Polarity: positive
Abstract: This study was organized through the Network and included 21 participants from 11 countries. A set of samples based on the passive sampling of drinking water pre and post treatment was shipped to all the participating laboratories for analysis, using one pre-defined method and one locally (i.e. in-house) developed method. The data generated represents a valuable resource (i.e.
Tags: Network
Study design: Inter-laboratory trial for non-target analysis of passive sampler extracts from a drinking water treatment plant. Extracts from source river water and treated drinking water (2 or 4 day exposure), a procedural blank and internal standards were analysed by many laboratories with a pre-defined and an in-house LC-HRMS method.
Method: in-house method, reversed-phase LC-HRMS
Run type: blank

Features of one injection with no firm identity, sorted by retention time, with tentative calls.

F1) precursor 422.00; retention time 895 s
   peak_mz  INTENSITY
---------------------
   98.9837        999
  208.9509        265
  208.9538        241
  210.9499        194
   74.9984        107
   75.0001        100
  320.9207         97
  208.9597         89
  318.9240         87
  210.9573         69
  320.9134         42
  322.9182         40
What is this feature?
Reads as inorganic or metal-containing ion. Confidence 0.80.

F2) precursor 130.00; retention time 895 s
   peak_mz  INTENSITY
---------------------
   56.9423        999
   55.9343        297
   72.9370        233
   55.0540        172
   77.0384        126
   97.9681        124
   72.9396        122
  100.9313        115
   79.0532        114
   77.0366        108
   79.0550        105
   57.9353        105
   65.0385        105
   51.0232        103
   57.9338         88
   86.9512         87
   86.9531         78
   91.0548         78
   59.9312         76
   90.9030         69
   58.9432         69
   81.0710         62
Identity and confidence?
No formula scored well. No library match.

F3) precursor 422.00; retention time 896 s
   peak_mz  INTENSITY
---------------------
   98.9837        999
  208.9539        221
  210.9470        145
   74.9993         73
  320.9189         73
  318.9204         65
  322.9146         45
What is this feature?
Reads as inorganic or metal-containing ion. Confidence 0.80.

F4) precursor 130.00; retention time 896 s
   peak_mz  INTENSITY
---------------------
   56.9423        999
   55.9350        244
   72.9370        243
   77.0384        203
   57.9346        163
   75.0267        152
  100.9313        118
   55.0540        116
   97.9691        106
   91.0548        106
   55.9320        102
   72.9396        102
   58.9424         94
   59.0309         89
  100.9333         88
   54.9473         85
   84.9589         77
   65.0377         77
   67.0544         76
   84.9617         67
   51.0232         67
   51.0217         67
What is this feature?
No formula scored well. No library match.

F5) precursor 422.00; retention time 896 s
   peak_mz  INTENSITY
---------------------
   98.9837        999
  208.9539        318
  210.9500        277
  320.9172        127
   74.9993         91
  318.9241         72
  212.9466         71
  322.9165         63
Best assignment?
Reads as inorganic or metal-containing ion. Confidence 0.80.

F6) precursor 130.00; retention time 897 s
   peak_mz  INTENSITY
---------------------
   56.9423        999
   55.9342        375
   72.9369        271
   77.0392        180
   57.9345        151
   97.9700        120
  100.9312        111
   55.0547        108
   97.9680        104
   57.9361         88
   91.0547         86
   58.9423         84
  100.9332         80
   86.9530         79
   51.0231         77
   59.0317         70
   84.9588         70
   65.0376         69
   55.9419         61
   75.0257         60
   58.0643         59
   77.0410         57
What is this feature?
No formula scored well. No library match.

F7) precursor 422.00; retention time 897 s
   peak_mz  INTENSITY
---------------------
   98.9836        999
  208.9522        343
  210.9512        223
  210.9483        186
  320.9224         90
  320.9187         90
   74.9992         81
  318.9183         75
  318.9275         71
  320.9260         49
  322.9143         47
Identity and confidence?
Reads as inorganic or metal-containing ion. Confidence 0.80.

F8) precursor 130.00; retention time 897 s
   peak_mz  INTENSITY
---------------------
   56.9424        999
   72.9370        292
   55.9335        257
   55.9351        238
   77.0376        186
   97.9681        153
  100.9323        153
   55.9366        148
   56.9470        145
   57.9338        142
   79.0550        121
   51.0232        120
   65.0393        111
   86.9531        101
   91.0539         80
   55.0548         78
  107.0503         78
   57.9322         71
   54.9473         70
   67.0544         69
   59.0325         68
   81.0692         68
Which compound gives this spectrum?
No formula scored well. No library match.

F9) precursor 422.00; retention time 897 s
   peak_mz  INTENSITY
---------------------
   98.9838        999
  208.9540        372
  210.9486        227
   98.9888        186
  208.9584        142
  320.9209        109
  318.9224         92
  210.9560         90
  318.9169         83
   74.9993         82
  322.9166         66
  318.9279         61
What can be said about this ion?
Reads as inorganic or metal-containing ion. Confidence 0.80.

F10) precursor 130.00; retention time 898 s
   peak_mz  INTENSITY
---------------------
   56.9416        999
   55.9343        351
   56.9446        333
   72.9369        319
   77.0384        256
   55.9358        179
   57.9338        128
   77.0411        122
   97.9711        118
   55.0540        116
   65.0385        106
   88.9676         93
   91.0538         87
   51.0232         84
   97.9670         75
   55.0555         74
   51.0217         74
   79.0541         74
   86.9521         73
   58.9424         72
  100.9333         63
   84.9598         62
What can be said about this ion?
No formula scored well. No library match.

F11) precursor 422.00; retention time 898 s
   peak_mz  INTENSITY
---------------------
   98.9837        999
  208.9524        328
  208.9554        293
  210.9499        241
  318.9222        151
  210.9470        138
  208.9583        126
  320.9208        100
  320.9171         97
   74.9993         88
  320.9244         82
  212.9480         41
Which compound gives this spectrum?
Reads as inorganic or metal-containing ion. Confidence 0.80.

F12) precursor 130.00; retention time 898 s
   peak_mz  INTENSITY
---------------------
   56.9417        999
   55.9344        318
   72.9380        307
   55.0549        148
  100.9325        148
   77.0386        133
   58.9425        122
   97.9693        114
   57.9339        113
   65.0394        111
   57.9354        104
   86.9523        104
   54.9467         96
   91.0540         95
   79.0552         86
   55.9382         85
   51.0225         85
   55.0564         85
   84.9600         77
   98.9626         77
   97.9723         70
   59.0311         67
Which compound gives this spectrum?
Reads as inorganic or metal-containing ion. Confidence 0.65.

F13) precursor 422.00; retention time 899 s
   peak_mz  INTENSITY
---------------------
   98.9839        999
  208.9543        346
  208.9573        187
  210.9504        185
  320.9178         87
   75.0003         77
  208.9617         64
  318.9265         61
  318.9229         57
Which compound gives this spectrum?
Reads as inorganic or metal-containing ion. Confidence 0.80.

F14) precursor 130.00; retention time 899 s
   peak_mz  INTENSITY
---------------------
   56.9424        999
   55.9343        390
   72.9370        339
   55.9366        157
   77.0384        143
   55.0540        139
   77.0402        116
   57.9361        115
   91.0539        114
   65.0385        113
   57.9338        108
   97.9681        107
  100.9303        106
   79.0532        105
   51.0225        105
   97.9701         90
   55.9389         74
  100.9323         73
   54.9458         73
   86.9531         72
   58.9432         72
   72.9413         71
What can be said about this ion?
No formula scored well. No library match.

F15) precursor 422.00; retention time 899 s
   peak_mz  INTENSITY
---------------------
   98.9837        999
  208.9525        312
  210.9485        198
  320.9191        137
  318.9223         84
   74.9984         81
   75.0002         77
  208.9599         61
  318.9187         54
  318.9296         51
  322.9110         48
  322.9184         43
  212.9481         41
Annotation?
Reads as inorganic or metal-containing ion. Confidence 0.80.

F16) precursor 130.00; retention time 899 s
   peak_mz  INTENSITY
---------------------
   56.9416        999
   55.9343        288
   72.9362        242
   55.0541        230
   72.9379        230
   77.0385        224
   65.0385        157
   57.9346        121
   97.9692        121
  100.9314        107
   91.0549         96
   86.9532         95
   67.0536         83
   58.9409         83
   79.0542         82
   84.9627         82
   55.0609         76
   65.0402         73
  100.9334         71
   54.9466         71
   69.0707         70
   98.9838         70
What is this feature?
No formula scored well. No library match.

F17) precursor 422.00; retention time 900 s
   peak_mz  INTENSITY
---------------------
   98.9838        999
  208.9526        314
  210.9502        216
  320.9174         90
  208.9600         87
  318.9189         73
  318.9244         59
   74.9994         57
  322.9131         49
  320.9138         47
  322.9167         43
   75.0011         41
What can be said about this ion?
Reads as inorganic or metal-containing ion. Confidence 0.80.

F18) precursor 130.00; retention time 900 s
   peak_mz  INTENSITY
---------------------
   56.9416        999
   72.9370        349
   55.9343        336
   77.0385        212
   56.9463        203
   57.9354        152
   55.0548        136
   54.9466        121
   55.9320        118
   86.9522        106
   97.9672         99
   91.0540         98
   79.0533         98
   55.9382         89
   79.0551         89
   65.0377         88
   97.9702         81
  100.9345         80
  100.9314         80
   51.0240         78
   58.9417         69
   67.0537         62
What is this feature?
No formula scored well. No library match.

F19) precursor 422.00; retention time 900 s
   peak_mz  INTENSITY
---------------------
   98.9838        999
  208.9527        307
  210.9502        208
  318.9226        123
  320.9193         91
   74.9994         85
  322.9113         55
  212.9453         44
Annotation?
Reads as inorganic or metal-containing ion. Confidence 0.80.

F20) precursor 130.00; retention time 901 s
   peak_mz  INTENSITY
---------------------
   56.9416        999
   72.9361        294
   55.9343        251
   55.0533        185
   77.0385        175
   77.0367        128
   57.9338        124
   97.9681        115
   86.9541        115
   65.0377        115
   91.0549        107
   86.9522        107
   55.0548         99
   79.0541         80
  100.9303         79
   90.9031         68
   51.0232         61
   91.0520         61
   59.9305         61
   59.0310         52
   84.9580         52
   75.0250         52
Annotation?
No formula scored well. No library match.

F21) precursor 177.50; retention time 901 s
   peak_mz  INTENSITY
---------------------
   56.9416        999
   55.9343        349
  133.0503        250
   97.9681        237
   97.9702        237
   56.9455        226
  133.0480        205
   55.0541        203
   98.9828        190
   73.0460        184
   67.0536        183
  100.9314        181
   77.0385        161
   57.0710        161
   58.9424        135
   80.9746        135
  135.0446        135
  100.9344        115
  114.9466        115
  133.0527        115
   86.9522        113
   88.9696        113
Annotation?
No formula scored well. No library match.

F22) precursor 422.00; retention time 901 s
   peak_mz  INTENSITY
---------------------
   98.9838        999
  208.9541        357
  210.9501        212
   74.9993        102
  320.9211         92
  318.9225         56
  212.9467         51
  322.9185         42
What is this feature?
Reads as inorganic or metal-containing ion. Confidence 0.80.
